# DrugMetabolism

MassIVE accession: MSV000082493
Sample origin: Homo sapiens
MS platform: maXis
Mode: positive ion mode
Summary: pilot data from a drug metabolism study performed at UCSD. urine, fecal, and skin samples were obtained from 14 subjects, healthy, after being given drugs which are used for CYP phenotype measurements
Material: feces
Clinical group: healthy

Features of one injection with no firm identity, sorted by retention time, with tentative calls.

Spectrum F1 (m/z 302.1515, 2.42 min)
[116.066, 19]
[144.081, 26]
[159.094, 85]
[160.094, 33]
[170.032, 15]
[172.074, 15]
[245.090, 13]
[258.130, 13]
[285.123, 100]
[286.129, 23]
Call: [M+H]+ of C16H19N3O3; probably trp-pro, NC(Cc1c[nH]c2ccccc12)C(=O)N1CCCC1C(=O)O or a near isomer.

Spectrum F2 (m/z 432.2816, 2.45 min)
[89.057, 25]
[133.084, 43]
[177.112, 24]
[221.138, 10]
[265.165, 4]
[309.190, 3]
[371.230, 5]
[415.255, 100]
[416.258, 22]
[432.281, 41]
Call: Likely Nonaethylene glycol, OCCOCCOCCOCCOCCOCCOCCOCCOCCO (C18H38O10, [M+NH4]+). Estimated probability 0.87.
Annotated peaks: m/z 133.084 C6H13O3+ (*CCOCCOCCO) | m/z 177.112 C8H17O4+ (*CCOCCOCCOCCO) | m/z 221.138 C10H21O5+ (*CCOCCOCCOCCOCCO) | m/z 415.255 C18H39O10+ | m/z 432.281 C18H42NO10+ precursor
Chance of each structure for C18H38O10 [M+NH4]+: Nonaethylene glycol, OCCOCCOCCOCCOCCOCCOCCOCCOCCO: 0.87 | something else: 0.13

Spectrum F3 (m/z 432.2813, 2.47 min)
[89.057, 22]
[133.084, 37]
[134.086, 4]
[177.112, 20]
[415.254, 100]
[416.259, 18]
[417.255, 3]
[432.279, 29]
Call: Likely Nonaethylene glycol, OCCOCCOCCOCCOCCOCCOCCOCCOCCO (C18H38O10, [M+NH4]+). Estimated probability 0.87.
Annotated peaks: m/z 133.084 C6H13O3+ (*CCOCCOCCO) | m/z 177.112 C8H17O4+ (*CCOCCOCCOCCO) | m/z 415.254 C18H39O10+ | m/z 432.279 C18H42NO10+ precursor
Chance of each structure for C18H38O10 [M+NH4]+: Nonaethylene glycol, OCCOCCOCCOCCOCCOCCOCCOCCOCCO: 0.87 | something else: 0.13

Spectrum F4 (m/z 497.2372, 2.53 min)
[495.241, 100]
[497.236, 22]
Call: Ion formula probably C20H42KO11+. Another ion of the same compound would help confirm this. Much of the strong signal is not assigned to this ion.

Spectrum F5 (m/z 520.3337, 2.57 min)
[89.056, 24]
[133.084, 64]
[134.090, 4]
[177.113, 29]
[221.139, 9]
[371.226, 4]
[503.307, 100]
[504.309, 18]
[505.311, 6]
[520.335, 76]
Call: Likely undecaethylene glycol, OCCOCCOCCOCCOCCOCCOCCOCCOCCOCCOCCO (C22H46O12, [M+NH4]+). Estimated probability 0.86.
Annotated peaks: m/z 133.084 C6H13O3+ (*CCOCCOCCO) | m/z 177.113 C8H17O4+ (*CCOCCOCCOCCO) | m/z 221.139 C10H21O5+ (*CCOCCOCCOCCOCCO) | m/z 371.226 C16H35O9+ (*OCCOCCOCCOCCOCCOCCOCCOCCO) | m/z 503.307 C22H47O12+ | m/z 520.335 C22H50NO12+ precursor
Chance of each structure for C22H46O12 [M+NH4]+: undecaethylene glycol, OCCOCCOCCOCCOCCOCCOCCOCCOCCOCCOCCO: 0.86 | something else: 0.14

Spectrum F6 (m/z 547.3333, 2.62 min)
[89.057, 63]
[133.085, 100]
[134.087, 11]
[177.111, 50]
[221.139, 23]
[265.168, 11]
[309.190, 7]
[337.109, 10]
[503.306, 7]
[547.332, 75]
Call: Tentatively dodecaethylene glycol, OCCOCCOCCOCCOCCOCCOCCOCCOCCOCCOCCOCCO (C24H50O13, [M+H]+). Estimated probability 0.70.
Annotated peaks: m/z 133.085 C6H13O3+ | m/z 177.111 C8H17O4+ | m/z 221.139 C10H21O5+ | m/z 309.190 C14H29O7+ | m/z 503.306 C22H47O12+ | m/z 547.332 C24H51O13+ precursor
Chance of each structure for C24H50O13 [M+H]+: dodecaethylene glycol, OCCOCCOCCOCCOCCOCCOCCOCCOCCOCCOCCOCCO: 0.70 | something else: 0.30

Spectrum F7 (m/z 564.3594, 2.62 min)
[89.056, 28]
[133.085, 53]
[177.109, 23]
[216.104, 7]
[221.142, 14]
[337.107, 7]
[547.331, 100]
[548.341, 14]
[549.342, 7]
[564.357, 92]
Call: Likely dodecaethylene glycol, OCCOCCOCCOCCOCCOCCOCCOCCOCCOCCOCCOCCO (C24H50O13, [M+NH4]+). A better scan would help confirm this. Estimated probability 0.80.
Annotated peaks: m/z 133.085 C6H13O3+ (*CCOCCOCCO) | m/z 547.331 C24H51O13+ | m/z 564.357 C24H54NO13+ precursor
Chance of each structure for C24H50O13 [M+NH4]+: dodecaethylene glycol, OCCOCCOCCOCCOCCOCCOCCOCCOCCOCCOCCOCCO: 0.80 | something else: 0.20

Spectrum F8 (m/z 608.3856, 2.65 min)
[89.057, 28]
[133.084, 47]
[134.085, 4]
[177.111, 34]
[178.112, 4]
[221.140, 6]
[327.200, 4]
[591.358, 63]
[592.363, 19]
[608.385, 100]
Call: Best structure, with high confidence: HO-PEG13-OH, OCCOCCOCCOCCOCCOCCOCCOCCOCCOCCOCCOCCOCCO (C26H54O14, [M+NH4]+). A better scan would help confirm this. Estimated probability 0.93.
Annotated peaks: m/z 177.111 C8H17O4+ (*CCOCCOCCOCCO) | m/z 327.200 C14H31O8+ (*OCCOCCOCCOCCOCCOCCOCCO) | m/z 591.358 C26H55O14+ | m/z 608.385 C26H58NO14+ precursor
Chance of each structure for C26H54O14 [M+NH4]+: HO-PEG13-OH, OCCOCCOCCOCCOCCOCCOCCOCCOCCOCCOCCOCCOCCO: 0.93 | something else: 0.07

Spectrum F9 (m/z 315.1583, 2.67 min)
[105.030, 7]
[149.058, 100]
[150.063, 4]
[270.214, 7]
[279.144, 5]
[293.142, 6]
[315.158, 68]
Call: Ion C19H23O4+, likely [M+H]+ of C19H22O4; structure open. A better scan would help confirm this. Estimated probability 0.82.
Annotated peaks: m/z 149.058 C9H9O2+ | m/z 315.158 C19H23O4+ precursor
Chance of each structure for C19H22O4 [M+H]+: Oc1ccc2cc1-c1cc(ccc1O)CCC(O)CC(O)CC2: 0.25 | something else: 0.75

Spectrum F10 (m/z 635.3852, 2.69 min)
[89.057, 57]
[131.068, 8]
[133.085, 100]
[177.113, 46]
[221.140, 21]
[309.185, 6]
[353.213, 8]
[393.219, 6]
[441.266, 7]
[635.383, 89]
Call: Ion formula C28H59O15+; adduct and structure open. A better scan would help confirm this.

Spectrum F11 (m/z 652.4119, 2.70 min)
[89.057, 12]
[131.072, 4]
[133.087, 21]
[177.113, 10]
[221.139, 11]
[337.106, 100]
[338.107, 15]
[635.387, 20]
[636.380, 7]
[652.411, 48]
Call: Ion formula C28H62NO15+; adduct and structure open.

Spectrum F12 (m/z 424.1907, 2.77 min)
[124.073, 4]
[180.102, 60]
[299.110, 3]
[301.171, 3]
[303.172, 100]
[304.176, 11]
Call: Tentative formulas, best first: C20H30N3O5S+ 0.11.

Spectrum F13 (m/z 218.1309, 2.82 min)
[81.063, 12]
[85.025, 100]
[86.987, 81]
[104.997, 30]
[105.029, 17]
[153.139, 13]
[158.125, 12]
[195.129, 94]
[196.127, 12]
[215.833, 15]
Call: Small ions: 153.139 C9H17N2+.

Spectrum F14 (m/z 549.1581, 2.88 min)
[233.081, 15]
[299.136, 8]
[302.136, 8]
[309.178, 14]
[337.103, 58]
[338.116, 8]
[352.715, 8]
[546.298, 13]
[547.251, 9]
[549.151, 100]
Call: Ion formula probably C24H30NaO13+. Another ion of the same compound would help confirm this.

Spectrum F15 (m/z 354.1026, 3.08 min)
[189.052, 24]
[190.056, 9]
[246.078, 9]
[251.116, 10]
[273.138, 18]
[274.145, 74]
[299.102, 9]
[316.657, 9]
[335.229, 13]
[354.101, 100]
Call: Ion C16H20NO6S+, likely [M+H]+ of C16H19NO6S; structure open. A better scan would help confirm this. Estimated probability 0.91.
Annotated peaks: m/z 189.052 C11H9O3+ | m/z 246.078 C10H16NO4S+ | m/z 274.145 C16H20NO3+ | m/z 354.101 C16H20NO6S+ precursor
Chance of each structure for C16H19NO6S [M+H]+: O=C(C=CC=Cc1ccc(OS(=O)(=O)O)c(O)c1)N1CCCCC1 (in silico): 0.07 | O=C(C=CC=Cc1ccc(O)c(OS(=O)(=O)O)c1)N1CCCCC1 (in silico): 0.07 | something else: 0.86
